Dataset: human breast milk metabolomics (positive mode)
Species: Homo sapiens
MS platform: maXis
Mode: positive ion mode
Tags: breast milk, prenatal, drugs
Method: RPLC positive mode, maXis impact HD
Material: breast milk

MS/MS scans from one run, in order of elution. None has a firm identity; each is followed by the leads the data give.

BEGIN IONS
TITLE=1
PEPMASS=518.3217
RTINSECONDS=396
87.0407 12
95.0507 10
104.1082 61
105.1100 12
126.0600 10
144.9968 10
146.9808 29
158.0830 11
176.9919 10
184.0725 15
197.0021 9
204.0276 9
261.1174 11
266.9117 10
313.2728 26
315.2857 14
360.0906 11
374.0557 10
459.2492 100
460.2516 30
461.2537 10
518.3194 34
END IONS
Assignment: Probably LPC 16:0, C24H50NO7P, as [M+Na]+.
Assigned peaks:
  95.0507: C6H7O+
  104.1082: C5H14NO+
  146.9808: C2H5NaO4P+
  176.9919: C3H7NaO5P+
  313.2728: C19H37O3+
  459.2492: C21H41NaO7P+ loss of C3H9N
  518.3194: C24H50NNaO7P+ (precursor)

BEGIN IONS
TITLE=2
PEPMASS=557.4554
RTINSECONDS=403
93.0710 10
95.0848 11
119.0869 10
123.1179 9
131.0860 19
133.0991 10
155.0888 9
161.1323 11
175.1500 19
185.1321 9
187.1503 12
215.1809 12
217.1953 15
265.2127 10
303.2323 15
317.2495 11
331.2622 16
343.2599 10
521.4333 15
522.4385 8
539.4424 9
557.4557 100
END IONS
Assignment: Ion formula probably C36H61O4+. This scan alone may not settle the call.
Assigned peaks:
  93.0710: C7H9+
  95.0848: C7H11+
  119.0869: C9H11+
  123.1179: C9H15+
  131.0860: C10H11+
  161.1323: C12H17+
  175.1500: C13H19+
  185.1321: C14H17+
  187.1503: C14H19+
  215.1809: C16H23+
  217.1953: C16H25+
  303.2323: C20H31O2+
  317.2495: C21H33O2+
  331.2622: C22H35O2+
  521.4333: C36H57O2+ loss of 2 H2O
  539.4424: C36H59O3+ loss of H2O
  557.4557: C36H61O4+ (precursor)

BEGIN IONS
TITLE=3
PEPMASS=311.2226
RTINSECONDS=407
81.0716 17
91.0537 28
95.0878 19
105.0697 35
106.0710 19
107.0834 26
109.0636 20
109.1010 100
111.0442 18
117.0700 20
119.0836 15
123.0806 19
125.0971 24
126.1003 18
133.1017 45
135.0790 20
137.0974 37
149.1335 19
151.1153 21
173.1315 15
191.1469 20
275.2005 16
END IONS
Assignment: Tentatively Sterebin A, CC(=O)C=CC1C(C)(O)C(O)C(O)C2C(C)(C)CCCC21C (C18H30O4, [M+H]+).
Ranked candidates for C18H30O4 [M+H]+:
  Sterebin A, CC(=O)C=CC1C(C)(O)C(O)C(O)C2C(C)(C)CCCC21C: 0.55
  something else: 0.45
Assigned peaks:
  81.0716: C6H9+
  91.0537: C7H7+
  105.0697: C8H9+
  109.0636: C7H9O+
  109.1010: C8H13+
  111.0442: C6H7O2+
  117.0700: C9H9+ loss of C9H22O4
  123.0806: C8H11O+ loss of C10H20O3
  125.0971: C8H13O+ loss of C10H18O3
  133.1017: C10H13+ loss of C8H18O4
  137.0974: C9H13O+ loss of C9H18O3
  149.1335: C11H17+ loss of C7H14O4
  275.2005: C18H27O2+ loss of 2 H2O

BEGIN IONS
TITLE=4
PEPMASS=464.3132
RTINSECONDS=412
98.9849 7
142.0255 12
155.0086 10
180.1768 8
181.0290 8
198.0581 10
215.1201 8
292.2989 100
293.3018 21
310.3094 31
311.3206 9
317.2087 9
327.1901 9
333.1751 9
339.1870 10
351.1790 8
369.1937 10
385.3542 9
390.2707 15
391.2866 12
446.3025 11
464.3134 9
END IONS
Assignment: A weak lead: LPE O-18:2, C23H46NO6P, [M+H]+.
Assigned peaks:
  98.9849: H4O4P+
  142.0255: C2H9NO4P+
  180.1768: C12H22N+
  292.2989: C20H38N+ loss of C3H9O6P
  310.3094: C20H40NO+ loss of C3H7O5P
  317.2087: C20H29O3+ loss of C3H18NO3P
  446.3025: C23H45NO5P+ loss of H2O
  464.3134: C23H47NO6P+ (precursor)

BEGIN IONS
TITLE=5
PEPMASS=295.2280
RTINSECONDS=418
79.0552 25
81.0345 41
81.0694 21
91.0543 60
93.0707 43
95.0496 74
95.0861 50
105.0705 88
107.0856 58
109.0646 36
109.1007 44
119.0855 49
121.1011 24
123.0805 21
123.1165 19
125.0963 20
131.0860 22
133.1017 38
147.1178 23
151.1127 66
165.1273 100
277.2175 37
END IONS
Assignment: A weak lead: FA 18:3;O, C18H30O3, [M+H]+.
Assigned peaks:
  79.0552: C6H7+
  81.0345: C5H5O+
  81.0694: C6H9+
  91.0543: C7H7+
  93.0707: C7H9+
  95.0496: C6H7O+
  95.0861: C7H11+
  105.0705: C8H9+ loss of C10H22O3
  107.0856: C8H11+ loss of C10H20O3
  109.0646: C7H9O+ loss of C11H22O2
  109.1007: C8H13+ loss of C10H18O3
  119.0855: C9H11+ loss of C9H20O3
  121.1011: C9H13+ loss of C9H18O3
  123.0805: C8H11O+ loss of C10H20O2
  123.1165: C9H15+ loss of C9H16O3
  125.0963: C8H13O+ loss of C10H18O2
  131.0860: C10H11+ loss of C8H20O3
  133.1017: C10H13+ loss of C8H18O3
  147.1178: C11H15+ loss of C7H16O3
  151.1127: C10H15O+ loss of C8H16O2
  165.1273: C11H17O+ loss of C7H14O2
  277.2175: C18H29O2+ loss of H2O

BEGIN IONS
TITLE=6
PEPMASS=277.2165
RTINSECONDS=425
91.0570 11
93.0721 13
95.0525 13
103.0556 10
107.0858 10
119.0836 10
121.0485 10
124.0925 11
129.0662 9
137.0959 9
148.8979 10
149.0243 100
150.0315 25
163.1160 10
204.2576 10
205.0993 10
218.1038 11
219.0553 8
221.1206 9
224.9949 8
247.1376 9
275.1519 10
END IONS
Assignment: Ion formula C18H29O2+; adduct and structure open. This scan alone may not settle the call. Some main peaks are unassigned, so the spectrum may be mixed.

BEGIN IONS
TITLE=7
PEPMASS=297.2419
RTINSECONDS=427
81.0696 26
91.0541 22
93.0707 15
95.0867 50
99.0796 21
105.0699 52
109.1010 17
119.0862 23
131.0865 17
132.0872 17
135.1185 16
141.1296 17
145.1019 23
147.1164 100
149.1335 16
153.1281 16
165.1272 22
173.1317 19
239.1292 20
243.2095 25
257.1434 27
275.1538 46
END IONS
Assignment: Ion C18H33O3+, likely [M+H]+ of C18H32O3; structure open.
Assigned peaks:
  81.0696: C6H9+
  91.0541: C7H7+
  93.0707: C7H9+
  95.0867: C7H11+
  99.0796: C6H11O+ loss of C12H22O2
  105.0699: C8H9+ loss of C10H24O3
  109.1010: C8H13+ loss of C10H20O3
  119.0862: C9H11+ loss of C9H22O3
  131.0865: C10H11+ loss of C8H22O3
  135.1185: C10H15+ loss of C8H18O3
  145.1019: C11H13+ loss of C7H20O3
  147.1164: C11H15+ loss of C7H18O3
  149.1335: C11H17+ loss of C7H16O3
  153.1281: C10H17O+ loss of C8H16O2
  165.1272: C11H17O+ loss of C7H16O2
  243.2095: C18H27+ loss of 3 H2O

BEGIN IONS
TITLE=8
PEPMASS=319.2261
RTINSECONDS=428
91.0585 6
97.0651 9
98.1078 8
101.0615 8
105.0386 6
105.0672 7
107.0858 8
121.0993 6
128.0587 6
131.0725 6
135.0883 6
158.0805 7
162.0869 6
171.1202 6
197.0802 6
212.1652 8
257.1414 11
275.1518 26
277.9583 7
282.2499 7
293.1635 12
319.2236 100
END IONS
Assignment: Ion formula probably C18H32NaO3+. This ion alone may not settle the call.
